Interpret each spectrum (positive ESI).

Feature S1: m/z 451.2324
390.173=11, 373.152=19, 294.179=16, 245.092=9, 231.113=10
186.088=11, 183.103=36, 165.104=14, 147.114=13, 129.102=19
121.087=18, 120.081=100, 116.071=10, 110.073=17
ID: Low-mass fragments fit 129.102 C6H13N2O+, 120.081 C8H10N+. Possible markers: 120.081 (phenylalanine immonium). No formula scored well. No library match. Observed at 208 s.

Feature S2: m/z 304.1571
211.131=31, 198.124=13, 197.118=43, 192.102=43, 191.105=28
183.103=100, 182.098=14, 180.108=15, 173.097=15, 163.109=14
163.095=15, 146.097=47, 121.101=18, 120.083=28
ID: Low-mass fragments fit 121.101 C9H13+. No formula scored well. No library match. Observed at 211 s.

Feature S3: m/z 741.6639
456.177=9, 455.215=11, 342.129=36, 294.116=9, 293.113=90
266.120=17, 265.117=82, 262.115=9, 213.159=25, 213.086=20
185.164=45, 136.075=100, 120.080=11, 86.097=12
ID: Low-mass fragments fit 120.080 C8H10N+, 86.097 C5H12N+. No formula scored well. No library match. Observed at 211 s.

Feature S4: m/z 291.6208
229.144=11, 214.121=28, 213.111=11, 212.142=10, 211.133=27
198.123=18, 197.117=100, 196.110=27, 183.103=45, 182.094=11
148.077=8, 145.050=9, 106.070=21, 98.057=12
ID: No formula scored well. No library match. Observed at 218 s.

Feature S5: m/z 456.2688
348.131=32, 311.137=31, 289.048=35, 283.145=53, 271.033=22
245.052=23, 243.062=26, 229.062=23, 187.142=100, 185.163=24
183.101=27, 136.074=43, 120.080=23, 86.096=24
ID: Low-mass fragments fit 120.080 C8H10N+, 86.096 C5H12N+. Possible markers: 120.080 (phenylalanine immonium), 86.096 (leucine or isoleucine immonium). No formula scored well. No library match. Observed at 220 s.

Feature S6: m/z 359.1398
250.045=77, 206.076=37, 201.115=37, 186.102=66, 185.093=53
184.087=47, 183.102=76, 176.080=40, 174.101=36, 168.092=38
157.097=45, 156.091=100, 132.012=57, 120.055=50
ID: Low-mass fragments fit 120.055 C6H6N3+. No formula scored well. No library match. Observed at 221 s.

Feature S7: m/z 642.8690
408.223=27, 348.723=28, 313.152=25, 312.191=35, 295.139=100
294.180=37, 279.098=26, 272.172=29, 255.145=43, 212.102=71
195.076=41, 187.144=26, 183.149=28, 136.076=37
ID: Low-mass fragments fit 136.076 C8H10NO+. Possible markers: 136.076 (tyrosine immonium). No formula scored well. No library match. Observed at 221 s.

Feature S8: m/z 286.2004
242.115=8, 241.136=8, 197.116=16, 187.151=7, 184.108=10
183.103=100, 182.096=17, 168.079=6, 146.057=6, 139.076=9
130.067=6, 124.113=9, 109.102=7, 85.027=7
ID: Best ion formula, uncertain: C15H28NO4+. Observed at 223 s.

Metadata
Source: Mus musculus
MS platform: impact
Health: healthy
Extract: methanol-water (1:1)
Method: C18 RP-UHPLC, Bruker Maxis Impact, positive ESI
Material: caecum tissue
Dataset: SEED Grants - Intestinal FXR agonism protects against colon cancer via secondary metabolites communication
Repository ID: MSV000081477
